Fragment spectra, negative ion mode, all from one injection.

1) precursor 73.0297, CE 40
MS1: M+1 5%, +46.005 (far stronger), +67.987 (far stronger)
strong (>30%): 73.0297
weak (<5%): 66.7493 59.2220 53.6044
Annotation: Composition C3H5O2-; not identified further. This scan alone may not settle the call. Retention time: 806 s.

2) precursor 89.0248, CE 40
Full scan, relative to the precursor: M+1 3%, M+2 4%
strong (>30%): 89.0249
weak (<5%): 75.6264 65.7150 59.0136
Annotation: Composition C3H5O3-; not identified further. This scan alone may not settle the call. Retention time: 811 s.

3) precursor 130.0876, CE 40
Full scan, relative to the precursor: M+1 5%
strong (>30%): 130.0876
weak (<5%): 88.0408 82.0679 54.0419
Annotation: Composition C6H12NO2-; not identified further. Retention time: 811 s.

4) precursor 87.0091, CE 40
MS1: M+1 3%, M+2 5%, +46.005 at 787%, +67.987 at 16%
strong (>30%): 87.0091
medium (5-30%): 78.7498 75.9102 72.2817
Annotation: Ion formula probably C3H3O3-. Another ion of the same compound would help confirm this. Retention time: 812 s.

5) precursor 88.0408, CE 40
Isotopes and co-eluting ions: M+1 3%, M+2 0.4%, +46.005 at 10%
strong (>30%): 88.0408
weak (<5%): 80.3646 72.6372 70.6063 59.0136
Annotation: Ion formula probably C3H6NO2-. May be an in-source fragment. Retention time: 817 s.

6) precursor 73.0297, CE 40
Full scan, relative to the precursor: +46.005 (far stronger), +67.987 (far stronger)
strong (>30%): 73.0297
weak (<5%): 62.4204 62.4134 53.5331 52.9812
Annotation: Ion formula probably C3H5O2-. May be an in-source fragment. Retention time: 817 s.

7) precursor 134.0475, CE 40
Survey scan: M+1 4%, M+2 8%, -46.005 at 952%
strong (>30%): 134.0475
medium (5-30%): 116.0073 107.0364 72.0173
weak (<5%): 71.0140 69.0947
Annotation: Composition C5H4N5-; not identified further. Retention time: 819 s.

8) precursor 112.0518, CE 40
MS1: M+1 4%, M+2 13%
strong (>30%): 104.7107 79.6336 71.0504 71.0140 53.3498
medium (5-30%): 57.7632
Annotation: Ion formula probably C4H6N3O-. Much of the strong signal is not assigned to this ion. Retention time: 821 s.

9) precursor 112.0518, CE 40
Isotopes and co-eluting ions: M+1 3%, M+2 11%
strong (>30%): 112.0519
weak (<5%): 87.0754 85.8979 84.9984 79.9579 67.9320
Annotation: Ion formula probably C4H6N3O-. Retention time: 828 s.

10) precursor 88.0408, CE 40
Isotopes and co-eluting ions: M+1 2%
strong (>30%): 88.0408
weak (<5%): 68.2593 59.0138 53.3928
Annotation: Ion formula probably C3H6NO2-. May be an in-source fragment. Retention time: 829 s.

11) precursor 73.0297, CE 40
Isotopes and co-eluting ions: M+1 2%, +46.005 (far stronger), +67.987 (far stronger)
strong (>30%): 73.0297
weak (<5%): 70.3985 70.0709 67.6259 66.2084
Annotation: Ion formula probably C3H5O2-. May be an in-source fragment. Retention time: 829 s.

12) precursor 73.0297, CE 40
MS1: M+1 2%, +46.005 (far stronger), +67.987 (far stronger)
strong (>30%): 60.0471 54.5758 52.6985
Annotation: Composition C3H5O2-; not identified further. May be an in-source fragment. Much of the strong signal is not assigned to this ion. Retention time: 831 s.

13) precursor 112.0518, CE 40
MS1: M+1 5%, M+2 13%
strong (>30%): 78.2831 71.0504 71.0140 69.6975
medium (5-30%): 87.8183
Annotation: Composition C4H6N3O-; not identified further. This scan alone may not settle the call. Much of the strong signal is not assigned to this ion. Retention time: 833 s.

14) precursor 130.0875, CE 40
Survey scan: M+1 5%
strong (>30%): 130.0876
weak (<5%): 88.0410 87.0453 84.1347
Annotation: Composition C6H12NO2-; not identified further. Class: Carboxylic acids and derivatives. Retention time: 834 s.
Annotated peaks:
87.0453: C4H7O2-
88.0410: C3H6NO2-
130.0876: precursor

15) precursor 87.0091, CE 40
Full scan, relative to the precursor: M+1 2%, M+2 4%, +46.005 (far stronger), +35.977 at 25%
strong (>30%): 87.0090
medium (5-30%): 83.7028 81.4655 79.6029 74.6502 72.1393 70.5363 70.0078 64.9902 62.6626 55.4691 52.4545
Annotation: Ion formula probably C3H3O3-. This scan alone may not settle the call. Much of the strong signal is not assigned to this ion. Retention time: 836 s.

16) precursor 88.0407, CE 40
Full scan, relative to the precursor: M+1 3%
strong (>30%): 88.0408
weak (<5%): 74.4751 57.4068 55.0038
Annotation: Ion formula probably C3H6NO2-. This scan alone may not settle the call. Retention time: 841 s.

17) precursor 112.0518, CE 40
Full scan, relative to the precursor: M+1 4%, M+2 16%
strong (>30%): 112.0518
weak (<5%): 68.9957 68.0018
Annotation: Ion C4H6N3O-, likely [M-H]- of C4H7N3O; structure open. Retention time: 851 s.

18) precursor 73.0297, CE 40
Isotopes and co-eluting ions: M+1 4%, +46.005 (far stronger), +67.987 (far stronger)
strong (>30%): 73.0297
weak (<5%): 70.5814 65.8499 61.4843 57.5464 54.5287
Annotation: Composition C3H5O2-; not identified further. May be an in-source fragment. Retention time: 853 s.

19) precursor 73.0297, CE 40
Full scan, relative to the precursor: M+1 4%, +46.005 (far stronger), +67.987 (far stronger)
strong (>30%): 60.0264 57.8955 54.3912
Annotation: Composition C3H5O2-; not identified further. May be an in-source fragment. Much of the strong signal is not assigned to this ion. Retention time: 855 s.

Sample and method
Species: Mus musculus
Instrument: Thermo Q Exactive Plus Orbitrap
Material: bone marrow-derived macrophages
Dose: 20 ng/mL
Treatment: IL-4
Genotype: wild type
Time: 16 hours
Sample: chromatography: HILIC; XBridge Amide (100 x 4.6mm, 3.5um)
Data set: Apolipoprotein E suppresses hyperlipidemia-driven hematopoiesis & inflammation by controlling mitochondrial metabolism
